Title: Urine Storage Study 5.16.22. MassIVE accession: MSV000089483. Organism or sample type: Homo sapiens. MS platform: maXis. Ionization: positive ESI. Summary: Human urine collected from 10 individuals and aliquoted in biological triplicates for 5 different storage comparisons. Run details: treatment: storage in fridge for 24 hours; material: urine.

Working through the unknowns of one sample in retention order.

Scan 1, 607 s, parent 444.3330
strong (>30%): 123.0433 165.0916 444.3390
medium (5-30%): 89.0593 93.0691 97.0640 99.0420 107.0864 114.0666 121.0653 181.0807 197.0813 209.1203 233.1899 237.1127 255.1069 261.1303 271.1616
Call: Ion formula C24H46NO6+; adduct and structure open. A better scan would help confirm this.
Assigned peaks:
- 237.1127: C13H17O4+
- 233.1899: C16H25O+
- 209.1203: C15H15N+•
- 197.0813: C10H13O4+
- 165.0916: C10H13O2+
- 121.0653: C8H9O+
- 107.0864: C8H11+
- 97.0640: C6H9O+
- 93.0691: C7H9+

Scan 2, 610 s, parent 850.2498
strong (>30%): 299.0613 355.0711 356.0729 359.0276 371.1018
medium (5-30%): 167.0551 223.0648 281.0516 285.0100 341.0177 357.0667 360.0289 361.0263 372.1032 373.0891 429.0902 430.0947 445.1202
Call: Likely siloxane background ion.

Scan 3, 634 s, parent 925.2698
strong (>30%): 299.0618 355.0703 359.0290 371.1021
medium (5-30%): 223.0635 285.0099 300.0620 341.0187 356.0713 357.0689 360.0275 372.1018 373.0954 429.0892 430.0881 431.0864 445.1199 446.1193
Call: Likely siloxane background ion.

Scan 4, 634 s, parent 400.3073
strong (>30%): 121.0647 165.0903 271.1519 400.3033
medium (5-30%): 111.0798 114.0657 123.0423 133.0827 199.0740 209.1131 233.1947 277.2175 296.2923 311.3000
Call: Ion formula C22H42NO5+; adduct and structure open. A better scan would help confirm this.

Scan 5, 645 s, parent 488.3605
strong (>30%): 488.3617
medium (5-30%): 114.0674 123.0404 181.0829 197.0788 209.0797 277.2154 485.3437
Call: Best ion formula, uncertain: C26H50NO7+. A better scan would help confirm this.

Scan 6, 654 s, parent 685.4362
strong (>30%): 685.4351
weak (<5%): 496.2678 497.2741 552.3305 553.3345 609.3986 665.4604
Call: Best ion formula, uncertain: C42H63NaO4P+. This ion alone may not settle the call.

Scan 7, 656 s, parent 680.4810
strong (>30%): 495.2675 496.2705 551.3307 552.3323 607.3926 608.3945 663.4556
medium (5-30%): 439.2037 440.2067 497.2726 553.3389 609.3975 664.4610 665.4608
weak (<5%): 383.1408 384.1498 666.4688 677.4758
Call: [M+NH4]+ of C42H63O4P, probably Tris(2,4-di-tert-butylphenyl)phosphate, CC(C)(C)c1ccc(OP(=O)(Oc2ccc(C(C)(C)C)cc2C(C)(C)C)Oc2ccc(C(C)(C)C)cc2C(C)(C)C)c(C(C)(C)C)c1. Class: Organic phosphoric acids and derivatives.
Candidates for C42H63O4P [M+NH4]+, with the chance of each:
- 0.80 Tris(2,4-di-tert-butylphenyl)phosphate, CC(C)(C)c1ccc(OP(=O)(Oc2ccc(C(C)(C)C)cc2C(C)(C)C)Oc2ccc(C(C)(C)C)cc2C(C)(C)C)c(C(C)(C)C)c1
- 0.20 something else
Assigned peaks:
- 663.4556: C42H64O4P+
- 607.3926: C38H56O4P+
- 551.3307: C34H48O4P+
- 495.2675: C30H40O4P+
- 439.2037: C26H32O4P+

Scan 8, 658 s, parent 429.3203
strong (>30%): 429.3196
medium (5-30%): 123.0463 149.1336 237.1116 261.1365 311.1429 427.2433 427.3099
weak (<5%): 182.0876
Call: Best ion formula, uncertain: C24H45O6+. A better scan would help confirm this.
